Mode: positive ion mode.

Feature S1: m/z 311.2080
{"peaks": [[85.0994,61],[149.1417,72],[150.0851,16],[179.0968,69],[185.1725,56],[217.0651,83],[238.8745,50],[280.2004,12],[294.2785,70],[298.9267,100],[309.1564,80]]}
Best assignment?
Fragments with one fitting formula: 149.1417 C5H17N4O+, 85.0994 C6H13+. It comes off at 364 s.

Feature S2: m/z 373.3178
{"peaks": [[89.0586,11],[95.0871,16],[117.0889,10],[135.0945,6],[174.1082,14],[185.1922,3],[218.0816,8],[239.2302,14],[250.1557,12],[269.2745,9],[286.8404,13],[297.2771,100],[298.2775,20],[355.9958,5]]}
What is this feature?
Fragments with one fitting formula: 95.0871 C7H11+, 89.0586 C4H9O2+. Formula candidates: C19H41N4O3+ (57% of fragment height). It comes off at 491 s.

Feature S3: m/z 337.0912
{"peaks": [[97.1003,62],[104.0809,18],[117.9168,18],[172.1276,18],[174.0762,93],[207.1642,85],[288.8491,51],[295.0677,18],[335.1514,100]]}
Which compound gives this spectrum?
Fragments with one fitting formula: 104.0809 C3H10N3O+, 97.1003 C7H13+. It comes off at 521 s.

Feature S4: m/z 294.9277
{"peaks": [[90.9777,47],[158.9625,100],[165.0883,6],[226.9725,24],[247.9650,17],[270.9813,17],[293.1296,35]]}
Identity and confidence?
Likely inorganic or metal-containing ion. This scan alone may not settle the call. Confidence 0.77. It comes off at 585 s.

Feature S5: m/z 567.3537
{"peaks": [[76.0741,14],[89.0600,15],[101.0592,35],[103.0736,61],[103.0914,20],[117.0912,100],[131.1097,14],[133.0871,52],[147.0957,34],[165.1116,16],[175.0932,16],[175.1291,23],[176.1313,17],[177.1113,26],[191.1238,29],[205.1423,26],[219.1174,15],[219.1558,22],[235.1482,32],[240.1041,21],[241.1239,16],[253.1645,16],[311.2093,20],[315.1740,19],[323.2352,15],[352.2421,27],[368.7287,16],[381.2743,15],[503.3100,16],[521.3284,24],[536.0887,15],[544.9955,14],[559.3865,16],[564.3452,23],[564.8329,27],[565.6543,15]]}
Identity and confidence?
Fragments with one fitting formula: 89.0600 C4H9O2+, 76.0741 C3H10NO+. It comes off at 347 s.

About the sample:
Species: Homo sapiens
Instrument: maXis
Run details: clinical group: healthy; material: facial skin swab; extract: ethanol-water 1:1; method: C18 reverse phase, ESI positive, maXis
Dataset: Shiseido skin samples
Keywords: skin, beauty products
Accession: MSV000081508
